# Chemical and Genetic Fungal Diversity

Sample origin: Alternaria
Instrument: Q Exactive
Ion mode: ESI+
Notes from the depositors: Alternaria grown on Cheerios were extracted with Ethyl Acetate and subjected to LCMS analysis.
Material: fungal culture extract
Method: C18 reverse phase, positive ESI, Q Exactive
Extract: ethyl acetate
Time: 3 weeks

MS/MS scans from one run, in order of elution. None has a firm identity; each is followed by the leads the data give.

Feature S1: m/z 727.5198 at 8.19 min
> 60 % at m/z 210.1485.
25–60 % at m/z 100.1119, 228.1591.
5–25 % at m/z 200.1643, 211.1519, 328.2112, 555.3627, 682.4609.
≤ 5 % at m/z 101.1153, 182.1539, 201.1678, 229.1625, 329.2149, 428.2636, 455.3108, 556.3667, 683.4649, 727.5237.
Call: Best ion formula, uncertain: C38H71N4O9+. Confidence 0.59.
Peaks:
m/z 100.1119 C6H14N+
m/z 200.1643 C11H22NO2+
m/z 210.1485 C12H20NO2+
m/z 228.1591 C12H22NO3+
m/z 328.2112 C17H30NO5+
m/z 455.3108 C24H43N2O6+
m/z 555.3627 C29H51N2O8+ (loss of C9H20N2O)
m/z 682.4609 C36H64N3O9+ (loss of C2H7N)
m/z 727.5237 precursor

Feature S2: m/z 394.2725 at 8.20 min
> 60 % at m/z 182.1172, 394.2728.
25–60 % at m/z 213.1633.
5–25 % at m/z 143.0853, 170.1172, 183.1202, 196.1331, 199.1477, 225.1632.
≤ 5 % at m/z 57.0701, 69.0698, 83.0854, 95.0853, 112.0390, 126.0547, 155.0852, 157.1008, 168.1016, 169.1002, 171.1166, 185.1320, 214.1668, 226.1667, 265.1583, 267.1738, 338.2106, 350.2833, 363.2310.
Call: Best ion formula, uncertain: C26H36NO2+. Confidence 0.64.
Peaks:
m/z 126.0547 C6H8NO2+
m/z 143.0853 C11H11+
m/z 157.1008 C12H13+
m/z 168.1016 C9H14NO2+
m/z 170.1172 C9H16NO2+
m/z 182.1172 C10H16NO2+
m/z 196.1331 C11H18NO2+ (loss of C15H18)
m/z 199.1477 C15H19+ (loss of C11H17NO2)
m/z 213.1633 C16H21+ (loss of C10H15NO2)
m/z 225.1632 C17H21+ (loss of C9H15NO2)
m/z 394.2728 precursor

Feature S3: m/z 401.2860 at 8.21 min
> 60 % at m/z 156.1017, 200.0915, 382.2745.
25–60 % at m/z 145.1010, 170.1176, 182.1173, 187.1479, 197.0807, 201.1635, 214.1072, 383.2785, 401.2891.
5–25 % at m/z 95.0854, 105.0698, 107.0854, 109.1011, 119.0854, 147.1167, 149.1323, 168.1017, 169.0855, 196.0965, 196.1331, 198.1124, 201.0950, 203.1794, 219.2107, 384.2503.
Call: Best ion formula, uncertain: C18H37N6O4+. The call may need more than this one scan. Confidence 0.64.
Peaks:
m/z 95.0854 C7H11+
m/z 105.0698 C8H9+
m/z 107.0854 C8H11+
m/z 109.1011 C8H13+
m/z 119.0854 C9H11+
m/z 145.1010 C11H13+
m/z 147.1167 C11H15+
m/z 149.1323 C11H17+
m/z 156.1017 C8H14NO2+
m/z 168.1017 C9H14NO2+
m/z 169.0855 C9H13O3+
m/z 170.1176 C9H16NO2+
m/z 182.1173 C10H16NO2+
m/z 187.1479 C14H19+
m/z 196.0965 C10H14NO3+
m/z 196.1331 C11H18NO2+
m/z 197.0807 C10H13O4+
m/z 198.1124 C10H16NO3+
m/z 200.0915 C9H14NO4+
m/z 214.1072 C10H16NO4+ (loss of C8H21N5)
m/z 401.2891 precursor

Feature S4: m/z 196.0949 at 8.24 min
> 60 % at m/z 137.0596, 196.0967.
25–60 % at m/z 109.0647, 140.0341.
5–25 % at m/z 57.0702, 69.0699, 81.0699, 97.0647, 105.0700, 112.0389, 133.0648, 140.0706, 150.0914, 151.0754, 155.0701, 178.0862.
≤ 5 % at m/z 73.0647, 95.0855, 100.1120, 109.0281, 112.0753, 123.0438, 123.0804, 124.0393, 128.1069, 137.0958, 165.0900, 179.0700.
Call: Likely formula C10H13NO3 ([M+H]+, ion C10H14NO3+). Confidence 0.82.
Peaks:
m/z 57.0702 C4H9+ (loss of C6H5NO3)
m/z 69.0699 C5H9+ (loss of C5H5NO3)
m/z 73.0647 C4H9O+ (loss of C6H5NO2)
m/z 81.0699 C6H9+ (loss of C4H5NO3)
m/z 95.0855 C7H11+ (loss of C3H3NO3)
m/z 97.0647 C6H9O+ (loss of C4H5NO2)
m/z 105.0700 C8H9+ (loss of C2H5NO3)
m/z 109.0647 C7H9O+ (loss of C3H5NO2)
m/z 112.0389 C5H6NO2+ (loss of C5H8O)
m/z 123.0438 C7H7O2+ (loss of C3H7NO)
m/z 124.0393 C6H6NO2+ (loss of C4H8O)
m/z 133.0648 C9H9O+ (loss of CH5NO2)
m/z 137.0596 C8H9O2+ (loss of C2H5NO)
m/z 137.0958 C9H13O+ (loss of CHNO2)
m/z 140.0341 C6H6NO3+ (loss of C4H8)
m/z 140.0706 C7H10NO2+ (loss of C3H4O)
m/z 150.0914 C9H12NO+ (loss of CH2O2)
m/z 151.0754 C9H11O2+ (loss of CH3NO)
m/z 155.0701 C8H11O3+ (loss of C2H3N)
m/z 178.0862 C10H12NO2+ (loss of H2O)
m/z 179.0700 C10H11O3+ (loss of NH3)
m/z 196.0967 precursor

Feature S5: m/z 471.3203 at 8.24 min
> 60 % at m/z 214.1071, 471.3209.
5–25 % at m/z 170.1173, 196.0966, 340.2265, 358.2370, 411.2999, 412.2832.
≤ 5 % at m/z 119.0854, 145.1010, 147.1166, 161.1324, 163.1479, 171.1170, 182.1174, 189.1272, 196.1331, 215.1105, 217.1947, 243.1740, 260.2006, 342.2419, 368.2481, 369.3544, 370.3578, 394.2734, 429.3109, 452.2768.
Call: Best ion formula, uncertain: C28H43N2O4+. Another ion of the same compound would help confirm this. Confidence 0.89.
Peaks:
m/z 161.1324 C12H17+
m/z 170.1173 C9H16NO2+
m/z 182.1174 C10H16NO2+
m/z 196.0966 C10H14NO3+
m/z 196.1331 C11H18NO2+
m/z 214.1071 C10H16NO4+
m/z 217.1947 C16H25+
m/z 243.1740 C17H23O+
m/z 260.2006 C17H26NO+
m/z 340.2265 C22H30NO2+ (loss of C6H13NO2)
m/z 358.2370 C22H32NO3+ (loss of C6H11NO)
m/z 394.2734 C26H36NO2+ (loss of C2H7NO2)
m/z 411.2999 C26H39N2O2+ (loss of C2H4O2)
m/z 412.2832 C26H38NO3+ (loss of C2H5NO)
m/z 429.3109 C26H41N2O3+ (loss of C2H2O)
m/z 471.3209 precursor

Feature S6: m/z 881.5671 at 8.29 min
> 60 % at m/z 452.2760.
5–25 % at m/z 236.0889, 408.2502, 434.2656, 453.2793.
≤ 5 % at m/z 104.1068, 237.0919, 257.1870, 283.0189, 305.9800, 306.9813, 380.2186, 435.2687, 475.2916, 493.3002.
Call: [2M+Na]+ of C26H39NO4; a weak lead is Antibiotic PF 1052, CCC(C)C1C(=O)C(=C(O)C2C3C(C)CC(C)CC3C=CC2C2(C)OC2C)C(=O)N1C or something close to it. Another ion of the same compound would help confirm this. Confidence 0.55.
Peaks:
m/z 236.0889 C10H15NNaO4+
m/z 408.2502 C24H35NNaO3+
m/z 434.2656 C26H37NNaO3+
m/z 452.2760 C26H39NNaO4+

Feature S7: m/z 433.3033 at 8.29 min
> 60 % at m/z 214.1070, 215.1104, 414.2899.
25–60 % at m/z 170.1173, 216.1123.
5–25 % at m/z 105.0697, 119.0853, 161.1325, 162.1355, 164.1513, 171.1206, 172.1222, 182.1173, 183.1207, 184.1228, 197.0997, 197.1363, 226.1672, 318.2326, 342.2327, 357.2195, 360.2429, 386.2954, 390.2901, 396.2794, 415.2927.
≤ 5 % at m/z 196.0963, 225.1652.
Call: Low-mass fragments fit 170.1173 C9H16NO2+, 161.1325 C12H17+, 119.0853 C9H11+, 105.0697 C8H9+. No formula scored well. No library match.

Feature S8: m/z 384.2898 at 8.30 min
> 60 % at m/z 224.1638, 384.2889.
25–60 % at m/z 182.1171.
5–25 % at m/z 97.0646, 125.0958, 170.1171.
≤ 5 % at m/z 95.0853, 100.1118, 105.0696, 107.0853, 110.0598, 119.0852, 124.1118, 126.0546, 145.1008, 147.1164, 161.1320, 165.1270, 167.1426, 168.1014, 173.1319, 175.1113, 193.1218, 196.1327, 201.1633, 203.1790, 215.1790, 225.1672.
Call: Ranked ion formulas (unconfirmed): C25H38NO2+ 0.77. If C25H38NO2+: main product ions: 224.1638 C13H22NO2+, 203.1790 C15H23+, 196.1327 C11H18NO2+, 193.1218 C12H17O2+, 182.1171 C10H16NO2+, 170.1171 C9H16NO2+, 168.1014 C9H14NO2+, 167.1426 C11H19O+, 126.0546 C6H8NO2+, 125.0958 C8H13O+, 124.1118 C8H14N+, 119.0852 C9H11+, 100.1118 C6H14N+, 97.0646 C6H9O+, 95.0853 C7H11+. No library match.

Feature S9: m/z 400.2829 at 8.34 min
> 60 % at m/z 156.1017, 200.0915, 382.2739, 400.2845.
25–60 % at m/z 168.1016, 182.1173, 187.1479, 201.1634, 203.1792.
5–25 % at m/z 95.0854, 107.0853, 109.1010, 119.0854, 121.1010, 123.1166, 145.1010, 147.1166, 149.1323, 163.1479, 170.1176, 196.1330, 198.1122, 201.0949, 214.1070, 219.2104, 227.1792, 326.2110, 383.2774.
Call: Likely formula C25H37NO3 ([M+H]+, ion C25H38NO3+). Confidence 0.92.
Peaks:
m/z 95.0854 C7H11+
m/z 107.0853 C8H11+
m/z 109.1010 C8H13+
m/z 119.0854 C9H11+
m/z 123.1166 C9H15+
m/z 145.1010 C11H13+
m/z 147.1166 C11H15+
m/z 149.1323 C11H17+
m/z 156.1017 C8H14NO2+
m/z 163.1479 C12H19+
m/z 168.1016 C9H14NO2+
m/z 170.1176 C9H16NO2+
m/z 182.1173 C10H16NO2+
m/z 187.1479 C14H19+
m/z 196.1330 C11H18NO2+
m/z 198.1122 C10H16NO3+
m/z 201.1634 C15H21+ (loss of C10H17NO3)
m/z 203.1792 C15H23+ (loss of C10H15NO3)
m/z 219.2104 C16H27+ (loss of C9H11NO3)
m/z 227.1792 C17H23+ (loss of C8H15NO3)
m/z 326.2110 C21H28NO2+ (loss of C4H10O)
m/z 382.2739 C25H36NO2+ (loss of H2O)
m/z 400.2845 precursor
Candidates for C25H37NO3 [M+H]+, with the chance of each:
CC=C(C)C1C(C)=CC2CCCC(C)C2C1C(=O)C1=C(O)C(C(C)C)N(C)C1=O: 0.42
CC=C(C)C1C(C)=CC2CCCC(C)C2C1C(O)=C1C(=O)NC(C(C)CC)C1=O (in silico): 0.04
something else: 0.54

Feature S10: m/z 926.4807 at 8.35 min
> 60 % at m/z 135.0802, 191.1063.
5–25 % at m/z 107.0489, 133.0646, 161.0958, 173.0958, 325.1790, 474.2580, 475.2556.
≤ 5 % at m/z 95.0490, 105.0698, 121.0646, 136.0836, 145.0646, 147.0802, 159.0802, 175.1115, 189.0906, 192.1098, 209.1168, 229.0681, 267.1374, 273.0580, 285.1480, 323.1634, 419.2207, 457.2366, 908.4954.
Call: Tentatively CC(C)(c1ccc(OCC(O)COc2ccc(C(C)(C)c3ccc(OCC4CO4)cc3)cc2)cc1)c1ccc(OCC(O)COc2ccc(C(C)(C)c3ccc(OCC4CO4)cc3)cc2)cc1 (C57H64O10, [M+NH4]+). Confidence 0.65.
Peaks:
m/z 107.0489 C7H7O+
m/z 133.0646 C9H9O+
m/z 135.0802 C9H11O+
m/z 147.0802 C10H11O+
m/z 161.0958 C11H13O+
m/z 173.0958 C12H13O+
m/z 191.1063 C12H15O2+
m/z 325.1790 C21H25O3+
m/z 419.2207 C27H31O4+
Candidates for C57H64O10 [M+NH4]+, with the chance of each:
CC(C)(c1ccc(OCC(O)COc2ccc(C(C)(C)c3ccc(OCC4CO4)cc3)cc2)cc1)c1ccc(OCC(O)COc2ccc(C(C)(C)c3ccc(OCC4CO4)cc3)cc2)cc1: 0.65
something else: 0.35

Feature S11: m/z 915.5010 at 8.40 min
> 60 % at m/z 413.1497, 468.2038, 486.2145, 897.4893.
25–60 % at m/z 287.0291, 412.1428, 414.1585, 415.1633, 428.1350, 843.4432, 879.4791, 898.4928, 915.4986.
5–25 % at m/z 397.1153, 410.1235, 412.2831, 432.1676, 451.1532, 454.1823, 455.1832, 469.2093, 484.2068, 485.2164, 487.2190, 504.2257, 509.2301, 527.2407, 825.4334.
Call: Mass differences fit H2O to 897.4893, 2 H2O to 879.4791. No formula scored well. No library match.

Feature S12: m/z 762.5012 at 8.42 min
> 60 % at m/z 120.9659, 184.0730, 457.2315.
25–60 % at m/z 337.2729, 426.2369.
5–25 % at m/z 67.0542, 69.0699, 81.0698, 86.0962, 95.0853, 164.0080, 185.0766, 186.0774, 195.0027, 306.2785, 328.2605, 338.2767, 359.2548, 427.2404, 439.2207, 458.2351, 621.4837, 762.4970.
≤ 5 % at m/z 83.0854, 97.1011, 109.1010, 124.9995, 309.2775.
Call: Best ion formula, uncertain: C41H74NNaO8P+. Confidence 0.71.
Peaks:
m/z 67.0542 C5H7+
m/z 69.0699 C5H9+
m/z 81.0698 C6H9+
m/z 83.0854 C6H11+
m/z 86.0962 C5H12N+
m/z 95.0853 C7H11+
m/z 109.1010 C8H13+
m/z 164.0080 C2H8NNaO4P+
m/z 195.0027 C3H9NaO6P+
m/z 306.2785 C20H36NO+
m/z 328.2605 C20H35NNaO+
m/z 337.2729 C21H37O3+
m/z 359.2548 C21H36NaO3+
m/z 426.2369 C20H38NNaO5P+
m/z 439.2207 C21H37NaO6P+
m/z 457.2315 C21H39NaO7P+
m/z 621.4837 C39H66NaO4+ (loss of C2H8NO4P)
m/z 762.4970 precursor

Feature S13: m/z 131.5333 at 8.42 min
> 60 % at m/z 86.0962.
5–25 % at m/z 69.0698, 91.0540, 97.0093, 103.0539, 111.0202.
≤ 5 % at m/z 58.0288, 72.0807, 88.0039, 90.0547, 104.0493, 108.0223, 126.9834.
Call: No formula scored well. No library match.

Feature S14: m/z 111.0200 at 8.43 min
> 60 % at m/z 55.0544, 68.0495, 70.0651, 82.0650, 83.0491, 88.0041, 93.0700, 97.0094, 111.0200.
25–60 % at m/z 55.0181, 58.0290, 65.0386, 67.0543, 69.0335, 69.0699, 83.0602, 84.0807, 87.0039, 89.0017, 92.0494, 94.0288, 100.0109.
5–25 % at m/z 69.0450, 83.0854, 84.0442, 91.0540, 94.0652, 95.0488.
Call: Low-mass fragments fit 55.0181 C3H3O+. No formula scored well. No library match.

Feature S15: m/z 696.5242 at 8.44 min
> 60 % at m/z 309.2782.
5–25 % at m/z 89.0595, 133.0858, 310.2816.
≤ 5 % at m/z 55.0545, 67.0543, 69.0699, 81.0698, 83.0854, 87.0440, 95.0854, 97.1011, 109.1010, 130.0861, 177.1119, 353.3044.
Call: [M+NH4]+ of C36H70O11; a weak lead is CCCCCCCCC=CCCCCCCCC(=O)OCCOCCOCCOCCOCCOCCOCCOCCOCCO or something close to it. Class: Fatty Acyls. Confidence 0.65.
Peaks:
m/z 89.0595 C4H9O2+
m/z 133.0858 C6H13O3+
m/z 309.2782 C20H37O2+
Candidates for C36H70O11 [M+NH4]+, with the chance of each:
CCCCCCCCC=CCCCCCCCC(=O)OCCOCCOCCOCCOCCOCCOCCOCCOCCO: 0.65
something else: 0.35

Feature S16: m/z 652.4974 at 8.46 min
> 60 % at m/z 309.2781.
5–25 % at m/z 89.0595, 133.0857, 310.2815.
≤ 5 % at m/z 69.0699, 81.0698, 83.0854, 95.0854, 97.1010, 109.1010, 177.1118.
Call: [M+NH4]+ of C34H66O10; a weak lead is CCCCCCCCC=CCCCCCCCC(=O)OCCOCCOCCOCCOCCOCCOCCOCCO or something close to it. Class: Fatty Acyls. Confidence 0.59.
Peaks:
m/z 309.2781 C20H37O2+
Candidates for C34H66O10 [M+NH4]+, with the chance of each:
CCCCCCCCC=CCCCCCCCC(=O)OCCOCCOCCOCCOCCOCCOCCOCCO: 0.59
something else: 0.41

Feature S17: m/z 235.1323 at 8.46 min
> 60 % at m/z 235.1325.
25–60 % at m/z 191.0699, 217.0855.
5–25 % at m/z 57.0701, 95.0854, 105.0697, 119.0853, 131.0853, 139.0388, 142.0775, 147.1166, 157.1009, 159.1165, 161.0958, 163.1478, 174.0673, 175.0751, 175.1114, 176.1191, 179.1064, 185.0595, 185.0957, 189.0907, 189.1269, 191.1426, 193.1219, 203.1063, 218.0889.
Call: The ion is C14H19O3+. Class: Pyrans. Confidence 0.99.
Peaks:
m/z 57.0701 C4H9+ (loss of C10H10O3)
m/z 95.0854 C7H11+ (loss of C7H8O3)
m/z 105.0697 C8H9+ (loss of C6H10O3)
m/z 119.0853 C9H11+ (loss of C5H8O3)
m/z 131.0853 C10H11+ (loss of C4H8O3)
m/z 139.0388 C7H7O3+ (loss of C7H12)
m/z 142.0775 C11H10+•
m/z 147.1166 C11H15+ (loss of C3H4O3)
m/z 157.1009 C12H13+ (loss of C2H6O3)
m/z 159.1165 C12H15+ (loss of C2H4O3)
m/z 161.0958 C11H13O+ (loss of C3H6O2)
m/z 163.1478 C12H19+ (loss of C2O3)
m/z 174.0673 C11H10O2+•
m/z 175.0751 C11H11O2+ (loss of C3H8O)
m/z 175.1114 C12H15O+ (loss of C2H4O2)
m/z 176.1191 C12H16O+•
m/z 179.1064 C11H15O2+ (loss of C3H4O)
m/z 185.0957 C13H13O+ (loss of CH6O2)
m/z 189.0907 C12H13O2+ (loss of C2H6O)
m/z 189.1269 C13H17O+ (loss of CH2O2)
m/z 191.0699 C11H11O3+ (loss of C3H8)
m/z 191.1426 C13H19O+ (loss of CO2)
m/z 193.1219 C12H17O2+ (loss of C2H2O)
m/z 203.1063 C13H15O2+ (loss of CH4O)
m/z 235.1325 precursor
Candidates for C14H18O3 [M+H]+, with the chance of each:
Phomenin B, CC=C(C)C=C(C)c1cc(OC)c(C)c(=O)o1: 0.11
CC=C(C)C=C(C)c1oc(=O)cc(OC)c1C: 0.07
something else: 0.82

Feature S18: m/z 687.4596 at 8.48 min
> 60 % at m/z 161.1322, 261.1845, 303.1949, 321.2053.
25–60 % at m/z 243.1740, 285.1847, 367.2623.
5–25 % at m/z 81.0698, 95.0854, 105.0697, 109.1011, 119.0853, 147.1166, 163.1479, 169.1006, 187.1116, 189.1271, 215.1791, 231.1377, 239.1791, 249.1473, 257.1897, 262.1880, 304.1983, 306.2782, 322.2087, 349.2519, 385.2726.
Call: Ranked ion formulas (unconfirmed): C44H63O6+ 0.56. Top candidate: [M+H]+ of C44H62O6. If C44H63O6+: peaks explained: 385.2726 C25H37O3+, 367.2623 C25H35O2+, 349.2519 C25H33O+, 321.2053 C19H29O4+, 303.1949 C19H27O3+, 285.1847 C19H25O2+, 261.1845 C17H25O2+, 257.1897 C18H25O+, 249.1473 C15H21O3+, 243.1740 C17H23O+, 239.1791 C18H23+, 231.1377 C15H19O2+, 215.1791 C16H23+, 189.1271 C13H17O+, 187.1116 C13H15O+, 169.1006 C13H13+, 163.1479 C12H19+, 161.1322 C12H17+, 147.1166 C11H15+, 119.0853 C9H11+, 109.1011 C8H13+, 105.0697 C8H9+, 95.0854 C7H11+, 81.0698 C6H9+. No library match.

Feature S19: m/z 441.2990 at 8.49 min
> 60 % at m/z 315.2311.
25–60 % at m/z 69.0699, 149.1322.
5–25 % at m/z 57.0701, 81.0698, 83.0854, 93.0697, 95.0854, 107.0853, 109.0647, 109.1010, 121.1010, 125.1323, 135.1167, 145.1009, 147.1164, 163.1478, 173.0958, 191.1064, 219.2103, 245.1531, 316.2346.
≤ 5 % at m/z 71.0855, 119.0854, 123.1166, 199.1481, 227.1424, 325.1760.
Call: Likely formula C28H40O4 ([M+H]+, ion C28H41O4+). Confidence 0.86.
Peaks:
m/z 57.0701 C4H9+
m/z 69.0699 C5H9+
m/z 81.0698 C6H9+
m/z 83.0854 C6H11+
m/z 93.0697 C7H9+
m/z 95.0854 C7H11+
m/z 107.0853 C8H11+
m/z 109.0647 C7H9O+
m/z 109.1010 C8H13+
m/z 123.1166 C9H15+
m/z 125.1323 C9H17+
m/z 135.1167 C10H15+
m/z 145.1009 C11H13+
m/z 147.1164 C11H15+
m/z 149.1322 C11H17+
m/z 163.1478 C12H19+
m/z 173.0958 C12H13O+
m/z 191.1064 C12H15O2+
m/z 199.1481 C15H19+
m/z 219.2103 C16H27+
m/z 227.1424 C16H19O+
m/z 245.1531 C16H21O2+ (loss of C12H20O2)
m/z 315.2311 C21H31O2+ (loss of C7H10O2)
Candidates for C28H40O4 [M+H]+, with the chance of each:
Jiangxienone, CC(C)C(C)C=CC(C)C1CCC2C(=CC(=O)OC3(C)CCC=CC3=O)C(=O)CCC21C: 0.17
something else: 0.83
